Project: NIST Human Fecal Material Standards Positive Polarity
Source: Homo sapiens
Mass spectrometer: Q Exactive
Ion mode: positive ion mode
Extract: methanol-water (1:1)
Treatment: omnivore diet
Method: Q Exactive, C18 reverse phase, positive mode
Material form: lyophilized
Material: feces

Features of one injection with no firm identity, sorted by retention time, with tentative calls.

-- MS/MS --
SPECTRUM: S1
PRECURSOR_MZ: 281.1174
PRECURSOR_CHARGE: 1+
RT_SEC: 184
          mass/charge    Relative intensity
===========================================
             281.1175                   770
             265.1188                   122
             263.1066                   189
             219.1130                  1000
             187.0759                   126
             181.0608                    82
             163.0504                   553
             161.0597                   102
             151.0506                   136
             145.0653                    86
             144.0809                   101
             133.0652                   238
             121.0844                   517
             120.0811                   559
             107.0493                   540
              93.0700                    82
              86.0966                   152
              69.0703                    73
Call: Mass differences fit H2O to 263.1066. Fragments with one fitting formula: 144.0809 C10H10N+, 120.0811 C8H10N+, 107.0493 C7H7O+, 93.0700 C7H9+, 86.0966 C5H12N+, 69.0703 C5H9+. No confident formula. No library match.

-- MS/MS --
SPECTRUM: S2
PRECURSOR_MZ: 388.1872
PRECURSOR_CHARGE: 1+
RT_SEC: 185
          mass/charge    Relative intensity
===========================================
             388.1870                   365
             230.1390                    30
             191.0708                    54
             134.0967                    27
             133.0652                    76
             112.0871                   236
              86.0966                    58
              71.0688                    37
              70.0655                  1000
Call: Candidate ion formulas, none certain: C20H26N3O5+ (91% of fragment height). If right, neutral C20H25N3O5, [M+H]+. If C20H26N3O5+: main product ions: 191.0708 C11H11O3+, 133.0652 C9H9O+, 112.0871 C5H10N3+, 86.0966 C5H12N+, 70.0655 C4H8N+. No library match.

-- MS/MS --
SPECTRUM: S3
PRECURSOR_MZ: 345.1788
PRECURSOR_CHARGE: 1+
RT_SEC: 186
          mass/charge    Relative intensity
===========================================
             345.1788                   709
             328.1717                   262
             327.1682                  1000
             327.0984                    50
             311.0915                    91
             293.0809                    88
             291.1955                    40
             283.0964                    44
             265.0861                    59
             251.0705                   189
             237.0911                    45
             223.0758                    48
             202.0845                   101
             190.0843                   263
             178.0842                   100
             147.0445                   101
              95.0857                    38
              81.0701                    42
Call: Tentative composition C17H26N2NaO4+.
Possible structures for C17H26N2O4 [M+Na]+ (probability): CC(=O)C1CN(CN2CC(C(C)=O)C(C(C)=O)C2)CC1C(C)=O (0.06) | 1,5-bis(7-oxoazepan-2-yl)pentane-1,5-dione, O=C1CCCCC(C(=O)CCCC(=O)C2CCCCC(=O)N2)N1 (0.05) | not listed (0.89)
Peak formulas, by exact mass: m/z 81.0701 C6H9+ | m/z 147.0445 C9H7O2+ loss of C8H19N2NaO2 | m/z 178.0842 C8H13NNaO2+ loss of C9H13NO2 | m/z 190.0843 C9H13NNaO2+ loss of C8H13NO2 | m/z 202.0845 C10H13NNaO2+ loss of C7H13NO2 | m/z 327.1682 C17H24N2NaO3+ loss of H2O | m/z 345.1788 precursor

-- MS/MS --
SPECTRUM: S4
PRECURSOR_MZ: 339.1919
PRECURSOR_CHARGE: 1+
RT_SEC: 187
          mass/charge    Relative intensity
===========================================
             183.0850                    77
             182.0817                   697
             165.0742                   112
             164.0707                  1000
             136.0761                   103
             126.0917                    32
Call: Tentative composition C17H27N2O5+. Another ion of the same compound would help confirm this.
Peak formulas, by exact mass: m/z 136.0761 C8H10NO+ | m/z 164.0707 C9H10NO2+ loss of C8H17NO3 | m/z 182.0817 C9H12NO3+ loss of C8H15NO2

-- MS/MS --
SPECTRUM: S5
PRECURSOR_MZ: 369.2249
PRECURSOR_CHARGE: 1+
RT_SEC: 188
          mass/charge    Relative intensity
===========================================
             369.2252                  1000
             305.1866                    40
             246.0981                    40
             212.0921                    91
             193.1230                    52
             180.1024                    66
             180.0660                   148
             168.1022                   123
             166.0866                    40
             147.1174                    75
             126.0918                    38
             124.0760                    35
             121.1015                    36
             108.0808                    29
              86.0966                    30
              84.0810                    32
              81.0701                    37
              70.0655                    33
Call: Fragments with one fitting formula: 147.1174 C11H15+, 126.0918 C7H12NO+, 124.0760 C7H10NO+, 121.1015 C9H13+, 108.0808 C7H10N+, 86.0966 C5H12N+, 84.0810 C5H10N+, 81.0701 C6H9+, 70.0655 C4H8N+. No confident formula. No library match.

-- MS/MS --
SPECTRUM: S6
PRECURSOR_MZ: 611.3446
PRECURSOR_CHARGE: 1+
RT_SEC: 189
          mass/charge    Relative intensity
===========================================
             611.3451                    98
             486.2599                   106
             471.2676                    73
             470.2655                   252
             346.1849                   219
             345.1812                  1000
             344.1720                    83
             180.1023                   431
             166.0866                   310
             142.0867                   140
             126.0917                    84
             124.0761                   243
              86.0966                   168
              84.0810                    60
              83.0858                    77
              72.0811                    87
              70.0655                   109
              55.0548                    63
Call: Likely formula C33H46N4O7 ([M+H]+, ion C33H47N4O7+).
Peak formulas, by exact mass: m/z 55.0548 C4H7+ | m/z 70.0655 C4H8N+ | m/z 72.0811 C4H10N+ | m/z 83.0858 C6H11+ | m/z 84.0810 C5H10N+ | m/z 86.0966 C5H12N+ | m/z 124.0761 C7H10NO+ | m/z 126.0917 C7H12NO+ | m/z 142.0867 C7H12NO2+ | m/z 166.0866 C9H12NO2+ | m/z 180.1023 C10H14NO2+ | m/z 344.1720 C16H26NO7+ | m/z 345.1812 C19H25N2O4+ | m/z 470.2655 C26H36N3O5+ loss of C7H11NO2 | m/z 486.2599 C26H36N3O6+ loss of C7H11NO | m/z 611.3451 precursor

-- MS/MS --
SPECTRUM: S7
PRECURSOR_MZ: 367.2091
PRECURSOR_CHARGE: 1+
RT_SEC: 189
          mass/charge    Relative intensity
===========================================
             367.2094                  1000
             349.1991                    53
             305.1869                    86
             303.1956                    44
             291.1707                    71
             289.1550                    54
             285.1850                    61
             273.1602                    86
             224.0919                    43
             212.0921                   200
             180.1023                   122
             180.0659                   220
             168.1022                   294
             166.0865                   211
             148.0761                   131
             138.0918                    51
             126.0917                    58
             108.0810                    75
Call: Mass differences fit H2O to 349.1991. Fragments with one fitting formula: 138.0918 C8H12NO+, 126.0917 C7H12NO+, 108.0810 C7H10N+. No confident formula. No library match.

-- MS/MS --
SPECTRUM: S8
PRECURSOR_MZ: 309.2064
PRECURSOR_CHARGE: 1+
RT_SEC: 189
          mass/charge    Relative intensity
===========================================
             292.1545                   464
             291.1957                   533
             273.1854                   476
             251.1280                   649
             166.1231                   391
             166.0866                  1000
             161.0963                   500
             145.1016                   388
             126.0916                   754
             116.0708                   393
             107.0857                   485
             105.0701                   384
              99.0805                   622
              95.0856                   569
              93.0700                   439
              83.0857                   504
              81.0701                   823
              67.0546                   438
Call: Likely formula C18H28O4 ([M+H]+, ion C18H29O4+). This scan alone may not settle the call.
Peak formulas, by exact mass: m/z 67.0546 C5H7+ | m/z 81.0701 C6H9+ | m/z 83.0857 C6H11+ | m/z 93.0700 C7H9+ | m/z 95.0856 C7H11+ | m/z 99.0805 C6H11O+ | m/z 105.0701 C8H9+ | m/z 107.0857 C8H11+ | m/z 145.1016 C11H13+ loss of C7H16O4 | m/z 161.0963 C11H13O+ loss of C7H16O3 | m/z 251.1280 C14H19O4+ loss of C4H10 | m/z 273.1854 C18H25O2+ loss of 2 H2O | m/z 291.1957 C18H27O3+ loss of H2O
